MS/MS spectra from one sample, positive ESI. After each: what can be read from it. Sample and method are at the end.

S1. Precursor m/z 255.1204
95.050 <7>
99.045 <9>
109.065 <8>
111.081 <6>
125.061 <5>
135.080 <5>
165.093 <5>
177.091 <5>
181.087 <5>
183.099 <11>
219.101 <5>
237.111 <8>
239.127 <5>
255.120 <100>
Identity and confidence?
Tentative composition C11H20NaO5+. The call may need more than this one scan. Estimated probability 0.64. Elutes at 99 s.

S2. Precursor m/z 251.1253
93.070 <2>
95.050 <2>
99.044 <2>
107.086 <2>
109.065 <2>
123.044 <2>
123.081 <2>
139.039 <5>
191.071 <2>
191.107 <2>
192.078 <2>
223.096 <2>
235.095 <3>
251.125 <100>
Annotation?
Ion C12H20NaO4+, likely [M+Na]+ of C12H20O4; structure open. Elutes at 100 s.

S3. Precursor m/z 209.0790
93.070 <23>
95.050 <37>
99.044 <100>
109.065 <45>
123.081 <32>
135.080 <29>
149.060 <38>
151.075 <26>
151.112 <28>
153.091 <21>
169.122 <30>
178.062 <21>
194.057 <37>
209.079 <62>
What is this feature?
Fragments with one fitting formula: 99.044 C5H7O2+, 95.050 C6H7O+, 93.070 C7H9+. Elutes at 101 s.

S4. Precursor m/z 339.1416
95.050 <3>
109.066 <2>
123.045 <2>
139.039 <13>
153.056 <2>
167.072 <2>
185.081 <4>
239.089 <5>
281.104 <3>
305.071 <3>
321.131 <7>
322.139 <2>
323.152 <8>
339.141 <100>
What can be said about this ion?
Tentative composition C15H24NaO7+. The call may need more than this one scan. Estimated probability 0.64. Elutes at 102 s.

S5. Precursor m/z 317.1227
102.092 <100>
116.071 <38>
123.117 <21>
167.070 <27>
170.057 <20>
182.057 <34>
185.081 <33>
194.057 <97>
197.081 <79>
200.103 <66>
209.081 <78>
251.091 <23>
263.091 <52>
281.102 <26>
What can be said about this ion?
Ion C14H21O8+, likely [M+H]+ of C14H20O8; structure open. Estimated probability 0.96. Elutes at 104 s.

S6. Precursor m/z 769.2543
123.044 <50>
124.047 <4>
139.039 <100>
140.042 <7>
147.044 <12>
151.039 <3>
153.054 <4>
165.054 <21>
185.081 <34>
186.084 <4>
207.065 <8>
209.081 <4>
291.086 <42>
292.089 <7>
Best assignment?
Tentative composition C35H45O19+. Estimated probability 0.67. Elutes at 104 s.

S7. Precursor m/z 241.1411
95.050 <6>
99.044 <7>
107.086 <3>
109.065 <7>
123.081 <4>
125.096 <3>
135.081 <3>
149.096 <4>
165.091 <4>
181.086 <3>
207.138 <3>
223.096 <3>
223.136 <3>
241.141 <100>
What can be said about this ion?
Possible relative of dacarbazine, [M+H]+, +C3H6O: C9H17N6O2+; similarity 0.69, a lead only. Elutes at 105 s.

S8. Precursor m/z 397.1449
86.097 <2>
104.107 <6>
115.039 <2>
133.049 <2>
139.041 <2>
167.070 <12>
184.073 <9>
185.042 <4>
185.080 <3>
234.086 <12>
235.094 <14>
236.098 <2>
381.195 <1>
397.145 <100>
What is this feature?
Precursor loses C6H10O5 to 235.094. Fragments with one fitting formula: 115.039 C5H7O3+, 104.107 C5H14NO+, 86.097 C5H12N+. Possible markers: 104.107 (choline). Elutes at 106 s.

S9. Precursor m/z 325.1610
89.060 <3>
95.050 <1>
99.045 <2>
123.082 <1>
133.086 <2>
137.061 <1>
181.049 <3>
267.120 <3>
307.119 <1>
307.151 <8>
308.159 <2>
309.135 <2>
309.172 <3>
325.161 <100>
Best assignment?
Ion C15H26NaO6+, likely [M+Na]+ of C15H26O6; structure open. Estimated probability 0.78. Elutes at 107 s.

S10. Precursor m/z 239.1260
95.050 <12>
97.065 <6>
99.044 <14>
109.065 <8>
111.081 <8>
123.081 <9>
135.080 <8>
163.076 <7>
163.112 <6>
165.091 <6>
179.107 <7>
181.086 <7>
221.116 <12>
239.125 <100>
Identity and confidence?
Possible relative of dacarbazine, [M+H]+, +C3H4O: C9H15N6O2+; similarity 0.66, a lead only. Tentative formulas, best first: C13H19O4+ (100% of fragment height). Top candidate: [M+H]+ of C13H18O4. Precursor loses H2O to 221.116. Fragments with one fitting formula: 99.044 C5H7O2+, 97.065 C6H9O+. Elutes at 108 s.

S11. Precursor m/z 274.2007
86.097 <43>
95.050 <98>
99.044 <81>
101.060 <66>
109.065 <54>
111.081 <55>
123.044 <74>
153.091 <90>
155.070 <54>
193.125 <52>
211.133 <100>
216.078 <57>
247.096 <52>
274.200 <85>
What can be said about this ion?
Tentative composition C14H28NO4+. Elutes at 108 s.

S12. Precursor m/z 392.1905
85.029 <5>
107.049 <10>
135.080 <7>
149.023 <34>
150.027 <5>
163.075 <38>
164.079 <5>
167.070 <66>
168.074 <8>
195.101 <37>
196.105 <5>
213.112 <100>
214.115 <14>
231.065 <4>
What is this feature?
[M+NH4]+ of C17H26O9; a weak lead is Dihydrosyringin, COc1cc(CCCO)cc(OC)c1OC1OC(CO)C(O)C(O)C1O or something close to it. Class: Organooxygen compounds. Estimated probability 0.62. Elutes at 109 s.
Possible structures for C17H26O9 [M+NH4]+ (probability): 0.62 Dihydrosyringin, COc1cc(CCCO)cc(OC)c1OC1OC(CO)C(O)C(O)C1O; 0.38 something else

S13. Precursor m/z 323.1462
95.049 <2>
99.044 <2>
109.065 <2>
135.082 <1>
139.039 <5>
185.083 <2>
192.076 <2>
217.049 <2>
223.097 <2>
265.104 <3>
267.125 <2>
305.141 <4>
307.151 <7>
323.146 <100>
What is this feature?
Ion C15H24NaO6+, likely [M+Na]+ of C15H24O6; structure open. Elutes at 111 s.

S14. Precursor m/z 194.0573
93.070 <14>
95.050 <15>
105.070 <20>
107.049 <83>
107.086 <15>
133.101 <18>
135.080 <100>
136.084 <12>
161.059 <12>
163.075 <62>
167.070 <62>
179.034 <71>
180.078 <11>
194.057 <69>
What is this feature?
Fragments with one fitting formula: 95.050 C6H7O+. Elutes at 112 s.

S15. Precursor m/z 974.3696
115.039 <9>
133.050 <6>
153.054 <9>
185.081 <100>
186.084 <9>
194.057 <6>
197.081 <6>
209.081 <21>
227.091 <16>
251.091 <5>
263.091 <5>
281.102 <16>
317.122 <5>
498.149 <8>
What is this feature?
Tentative composition C40H64NO26+. Estimated probability 0.67. Elutes at 113 s.

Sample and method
Source given for the study: drinking fountain
Acquired on: Q Exactive
Preparation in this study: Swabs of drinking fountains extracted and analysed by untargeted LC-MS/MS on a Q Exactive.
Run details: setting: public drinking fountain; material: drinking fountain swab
Study: Wide MS Course Human Habitat Group 5
Tags: Metabolomics, Meta-metabolimcs
